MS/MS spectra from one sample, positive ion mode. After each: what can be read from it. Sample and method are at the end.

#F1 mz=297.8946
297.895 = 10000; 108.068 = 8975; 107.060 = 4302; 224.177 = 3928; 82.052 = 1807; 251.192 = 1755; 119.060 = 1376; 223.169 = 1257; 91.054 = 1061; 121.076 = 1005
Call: Small ions: 91.054 C7H7+. Retention 425 s.

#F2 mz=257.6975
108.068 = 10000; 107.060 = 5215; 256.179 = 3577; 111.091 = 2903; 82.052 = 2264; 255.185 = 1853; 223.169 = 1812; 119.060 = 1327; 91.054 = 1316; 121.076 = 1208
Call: No annotation. Retention 425 s.

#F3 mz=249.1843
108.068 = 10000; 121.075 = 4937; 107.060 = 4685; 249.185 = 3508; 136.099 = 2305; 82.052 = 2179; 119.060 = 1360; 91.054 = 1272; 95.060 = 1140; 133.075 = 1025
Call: Small ions: 91.054 C7H7+. Retention 425 s.

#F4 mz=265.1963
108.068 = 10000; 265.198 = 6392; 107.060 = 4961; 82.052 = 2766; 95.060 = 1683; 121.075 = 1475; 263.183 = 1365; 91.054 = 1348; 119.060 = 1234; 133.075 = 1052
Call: Small ions: 91.054 C7H7+. Retention 426 s.

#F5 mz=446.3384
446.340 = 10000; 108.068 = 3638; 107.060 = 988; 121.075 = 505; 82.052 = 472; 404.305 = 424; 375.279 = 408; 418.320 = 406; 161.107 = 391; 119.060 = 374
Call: Ranked ion formulas (unconfirmed): C26H44N3O3+, score 0.16. Retention 426 s.

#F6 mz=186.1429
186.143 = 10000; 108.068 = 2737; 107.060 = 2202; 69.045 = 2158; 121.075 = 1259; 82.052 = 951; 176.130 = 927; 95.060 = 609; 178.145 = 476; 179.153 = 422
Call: Not annotated. Retention 427 s.

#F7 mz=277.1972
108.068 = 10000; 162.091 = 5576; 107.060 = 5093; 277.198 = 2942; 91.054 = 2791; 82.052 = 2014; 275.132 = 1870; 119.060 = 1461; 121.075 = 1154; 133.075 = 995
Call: Small ions: 91.054 C7H7+. Commonly read as 91.054 (benzyl or tropylium), though other structures fit. Retention 427 s.

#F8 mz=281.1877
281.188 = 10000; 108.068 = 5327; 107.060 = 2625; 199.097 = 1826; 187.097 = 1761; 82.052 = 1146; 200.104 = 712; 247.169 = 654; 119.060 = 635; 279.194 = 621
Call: Small ions: 107.060 C6H7N2+. Retention 428 s.

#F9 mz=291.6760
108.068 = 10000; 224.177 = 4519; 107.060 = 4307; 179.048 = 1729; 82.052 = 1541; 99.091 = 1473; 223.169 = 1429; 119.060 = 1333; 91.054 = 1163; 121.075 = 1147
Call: Small ions: 91.054 C7H7+. Retention 428 s.

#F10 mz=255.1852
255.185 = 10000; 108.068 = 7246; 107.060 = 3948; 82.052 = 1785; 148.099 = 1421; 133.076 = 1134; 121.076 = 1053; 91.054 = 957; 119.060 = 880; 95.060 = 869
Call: Tentative composition C17H23N2+. Retention 428 s.
Peak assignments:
  m/z 119.060 C7H7N2+
  m/z 107.060 C6H7N2+
  m/z 95.060 C5H7N2+
  m/z 91.054 C7H7+

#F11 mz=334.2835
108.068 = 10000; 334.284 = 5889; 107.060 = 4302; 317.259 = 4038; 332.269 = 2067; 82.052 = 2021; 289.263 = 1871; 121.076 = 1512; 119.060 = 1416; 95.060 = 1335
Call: Ranked ion formulas (unconfirmed): C20H36N3O+, score 0.69. If right, neutral C20H35N3O, [M+H]+. Assuming C20H36N3O+: fragments: 317.259 C20H33N2O+, 289.263 C19H33N2+, 119.060 C7H7N2+, 107.060 C6H7N2+, 95.060 C5H7N2+. Neutral losses: NH3 to 317.259, CH3NO to 289.263. Retention 429 s.

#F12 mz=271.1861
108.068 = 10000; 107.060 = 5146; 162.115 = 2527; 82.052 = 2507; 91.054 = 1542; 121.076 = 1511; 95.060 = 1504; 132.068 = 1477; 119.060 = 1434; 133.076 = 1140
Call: Unassigned. Retention 432 s.

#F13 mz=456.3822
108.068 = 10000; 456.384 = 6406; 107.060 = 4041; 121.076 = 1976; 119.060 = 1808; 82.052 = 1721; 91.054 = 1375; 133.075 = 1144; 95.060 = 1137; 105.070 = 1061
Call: Tentative composition C30H50NO2+. A better scan would help confirm this. Some main peaks are unassigned, so the spectrum may be mixed. Retention 433 s.

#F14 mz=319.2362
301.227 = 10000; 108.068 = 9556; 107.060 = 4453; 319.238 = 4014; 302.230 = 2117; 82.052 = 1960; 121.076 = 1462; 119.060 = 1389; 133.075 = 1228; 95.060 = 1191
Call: Ranked ion formulas (unconfirmed): C19H31N2O2+, score 0.80. If right, neutral C19H30N2O2, [M+H]+. Assuming C19H31N2O2+: peaks explained: 301.227 C19H29N2O+, 119.060 C7H7N2+, 107.060 C6H7N2+, 95.060 C5H7N2+. Neutral losses: H2O to 301.227. Retention 434 s.

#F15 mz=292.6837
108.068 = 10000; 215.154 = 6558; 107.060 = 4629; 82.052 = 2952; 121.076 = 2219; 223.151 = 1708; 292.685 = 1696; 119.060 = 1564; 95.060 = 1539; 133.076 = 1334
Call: Not annotated. Retention 434 s.

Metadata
Source: Spongionella (sponge)
Preparation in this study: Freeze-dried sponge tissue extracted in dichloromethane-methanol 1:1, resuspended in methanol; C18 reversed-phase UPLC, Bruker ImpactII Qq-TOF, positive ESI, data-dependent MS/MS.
Method: C18 reversed phase, positive ESI, Bruker ImpactII Qq-TOF
Setting: Solomon Islands
Material: frozen sponge tissue
Extract: dichloromethane-methanol (1:1)
Study: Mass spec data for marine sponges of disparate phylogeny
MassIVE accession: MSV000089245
